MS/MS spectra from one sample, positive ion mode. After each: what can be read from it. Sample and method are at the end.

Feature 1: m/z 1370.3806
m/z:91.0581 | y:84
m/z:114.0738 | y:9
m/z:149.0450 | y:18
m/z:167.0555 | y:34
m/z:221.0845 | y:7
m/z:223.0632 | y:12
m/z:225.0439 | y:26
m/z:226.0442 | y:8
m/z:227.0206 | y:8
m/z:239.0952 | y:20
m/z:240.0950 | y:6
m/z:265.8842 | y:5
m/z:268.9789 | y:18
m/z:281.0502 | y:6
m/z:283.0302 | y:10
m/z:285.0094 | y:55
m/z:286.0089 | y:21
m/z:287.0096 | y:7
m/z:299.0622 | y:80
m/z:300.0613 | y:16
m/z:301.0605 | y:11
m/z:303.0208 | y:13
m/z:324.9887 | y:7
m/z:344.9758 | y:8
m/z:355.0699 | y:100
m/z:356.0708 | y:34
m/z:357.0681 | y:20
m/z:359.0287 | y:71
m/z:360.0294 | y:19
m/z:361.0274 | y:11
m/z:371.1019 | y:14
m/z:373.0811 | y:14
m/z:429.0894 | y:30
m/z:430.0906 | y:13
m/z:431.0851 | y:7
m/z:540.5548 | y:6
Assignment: Likely siloxane background ion. (p = 0.95). Observed at 7.5 min.

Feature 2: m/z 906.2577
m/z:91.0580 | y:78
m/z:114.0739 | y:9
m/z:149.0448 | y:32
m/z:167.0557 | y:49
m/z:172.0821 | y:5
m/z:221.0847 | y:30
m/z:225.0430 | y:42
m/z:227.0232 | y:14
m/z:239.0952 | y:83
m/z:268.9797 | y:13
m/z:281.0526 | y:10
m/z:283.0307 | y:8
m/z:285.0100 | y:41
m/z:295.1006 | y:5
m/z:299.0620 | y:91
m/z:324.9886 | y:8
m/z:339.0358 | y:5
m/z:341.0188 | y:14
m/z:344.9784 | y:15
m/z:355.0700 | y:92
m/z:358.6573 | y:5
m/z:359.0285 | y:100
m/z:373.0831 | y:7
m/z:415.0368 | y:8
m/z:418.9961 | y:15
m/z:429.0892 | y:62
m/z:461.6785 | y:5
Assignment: Likely siloxane background ion. (p = 0.95). Observed at 7.5 min.

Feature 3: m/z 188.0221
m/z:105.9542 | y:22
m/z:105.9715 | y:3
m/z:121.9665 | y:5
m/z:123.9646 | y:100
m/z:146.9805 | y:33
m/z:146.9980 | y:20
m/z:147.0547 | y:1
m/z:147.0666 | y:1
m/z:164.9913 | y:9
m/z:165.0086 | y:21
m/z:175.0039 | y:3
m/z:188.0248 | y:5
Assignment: Likely inorganic or metal-containing ion. (p = 0.80). Observed at 7.5 min.

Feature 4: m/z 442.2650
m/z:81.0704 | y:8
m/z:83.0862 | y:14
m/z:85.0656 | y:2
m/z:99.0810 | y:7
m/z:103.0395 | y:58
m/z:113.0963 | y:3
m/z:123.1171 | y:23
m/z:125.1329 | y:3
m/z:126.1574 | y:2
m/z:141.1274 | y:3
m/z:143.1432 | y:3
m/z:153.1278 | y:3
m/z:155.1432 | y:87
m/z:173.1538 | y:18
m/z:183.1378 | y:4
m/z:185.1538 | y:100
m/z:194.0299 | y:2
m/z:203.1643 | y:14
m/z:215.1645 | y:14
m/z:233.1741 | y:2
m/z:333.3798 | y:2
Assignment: Ion C19H40NO10+, likely [M+NH4]+ of C19H36O10; structure open. (p = 0.86). Observed at 7.5 min.
Peak formulas, by exact mass: 81.0704 = C6H9+; 83.0862 = C6H11+; 99.0810 = C6H11O+; 103.0395 = C4H7O3+; 123.1171 = C9H15+; 155.1432 = C10H19O+; 173.1538 = C10H21O2+; 185.1538 = C11H21O2+; 203.1643 = C11H23O3+; 215.1645 = C12H23O3+

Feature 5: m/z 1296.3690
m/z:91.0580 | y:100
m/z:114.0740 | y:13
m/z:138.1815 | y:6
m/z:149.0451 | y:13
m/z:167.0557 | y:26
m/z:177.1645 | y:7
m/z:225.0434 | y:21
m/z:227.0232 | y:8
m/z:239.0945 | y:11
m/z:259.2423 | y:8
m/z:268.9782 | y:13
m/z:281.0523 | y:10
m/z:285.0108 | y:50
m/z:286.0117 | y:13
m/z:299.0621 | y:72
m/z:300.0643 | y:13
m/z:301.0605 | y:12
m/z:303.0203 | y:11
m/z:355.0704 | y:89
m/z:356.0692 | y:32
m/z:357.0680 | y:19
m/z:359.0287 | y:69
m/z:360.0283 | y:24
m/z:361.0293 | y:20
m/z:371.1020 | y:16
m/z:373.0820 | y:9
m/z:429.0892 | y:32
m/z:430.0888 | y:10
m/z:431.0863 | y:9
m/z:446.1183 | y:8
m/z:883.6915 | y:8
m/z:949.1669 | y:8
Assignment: Likely siloxane background ion. (p = 0.95). Observed at 7.5 min.

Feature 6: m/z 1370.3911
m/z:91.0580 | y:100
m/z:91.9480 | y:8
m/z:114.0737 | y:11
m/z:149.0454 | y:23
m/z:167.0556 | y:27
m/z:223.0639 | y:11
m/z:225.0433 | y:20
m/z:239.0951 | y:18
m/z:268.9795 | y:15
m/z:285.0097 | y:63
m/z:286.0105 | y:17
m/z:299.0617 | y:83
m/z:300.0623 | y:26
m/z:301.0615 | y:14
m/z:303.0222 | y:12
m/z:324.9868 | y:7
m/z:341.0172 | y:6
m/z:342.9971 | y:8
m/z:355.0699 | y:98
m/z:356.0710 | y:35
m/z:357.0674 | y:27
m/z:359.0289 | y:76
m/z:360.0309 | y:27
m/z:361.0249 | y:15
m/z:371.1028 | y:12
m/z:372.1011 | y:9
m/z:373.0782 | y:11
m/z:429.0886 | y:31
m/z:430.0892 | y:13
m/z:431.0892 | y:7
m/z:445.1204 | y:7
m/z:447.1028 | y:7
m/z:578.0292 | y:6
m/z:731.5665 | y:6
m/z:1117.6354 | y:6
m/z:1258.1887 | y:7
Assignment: Likely siloxane background ion. (p = 0.95). Observed at 7.5 min.

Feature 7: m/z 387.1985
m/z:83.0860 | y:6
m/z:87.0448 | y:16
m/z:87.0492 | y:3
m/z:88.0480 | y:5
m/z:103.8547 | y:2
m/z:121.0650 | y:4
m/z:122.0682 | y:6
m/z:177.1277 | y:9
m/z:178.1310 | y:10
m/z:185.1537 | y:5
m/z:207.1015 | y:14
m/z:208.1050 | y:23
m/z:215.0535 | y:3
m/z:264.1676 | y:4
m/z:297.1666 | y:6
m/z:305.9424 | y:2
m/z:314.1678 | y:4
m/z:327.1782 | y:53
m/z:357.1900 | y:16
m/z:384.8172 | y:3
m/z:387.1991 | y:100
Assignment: Ion C17H32NaO8+, likely [M+Na]+ of C17H32O8; structure open. This ion alone may not settle the call. (p = 0.89). Observed at 7.5 min.
Peak formulas, by exact mass: 83.0860 = C6H11+; 87.0448 = C4H7O2+; 121.0650 = C8H9O+; 177.1277 = C12H17O+; 185.1537 = C11H21O2+; 207.1015 = C12H15O3+; 215.0535 = C7H12NaO6+; 327.1782 = C15H28NaO6+ loss of C2H4O2; 357.1900 = C16H30NaO7+ loss of CH2O; 387.1991 = C17H32NaO8+ (precursor)

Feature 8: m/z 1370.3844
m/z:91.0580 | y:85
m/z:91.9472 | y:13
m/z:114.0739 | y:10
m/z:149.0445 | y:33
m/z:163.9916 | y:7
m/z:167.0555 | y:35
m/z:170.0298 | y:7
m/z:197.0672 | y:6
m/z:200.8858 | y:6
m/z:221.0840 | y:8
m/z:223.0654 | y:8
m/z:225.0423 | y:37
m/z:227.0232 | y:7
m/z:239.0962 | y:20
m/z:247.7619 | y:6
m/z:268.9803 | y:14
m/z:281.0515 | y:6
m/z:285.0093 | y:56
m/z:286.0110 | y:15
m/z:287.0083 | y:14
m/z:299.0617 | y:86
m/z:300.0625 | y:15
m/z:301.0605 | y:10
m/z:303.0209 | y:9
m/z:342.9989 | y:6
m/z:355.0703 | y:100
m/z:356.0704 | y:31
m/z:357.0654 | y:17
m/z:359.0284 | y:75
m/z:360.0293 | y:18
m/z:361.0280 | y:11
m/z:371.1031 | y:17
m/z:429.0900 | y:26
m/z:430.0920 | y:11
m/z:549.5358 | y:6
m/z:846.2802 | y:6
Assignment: Likely siloxane background ion. (p = 0.95). Observed at 7.5 min.

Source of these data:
Acquired on: Q Exactive
Study design: Non-targeted LC-MS/MS of solid-phase (PPL) extracts of dissolved organic matter from seawater communities of the California Current Ecosystem, sampled in summer 2019. Runs are field samples with pooled QC and blank injections.
Run type: blank
Study: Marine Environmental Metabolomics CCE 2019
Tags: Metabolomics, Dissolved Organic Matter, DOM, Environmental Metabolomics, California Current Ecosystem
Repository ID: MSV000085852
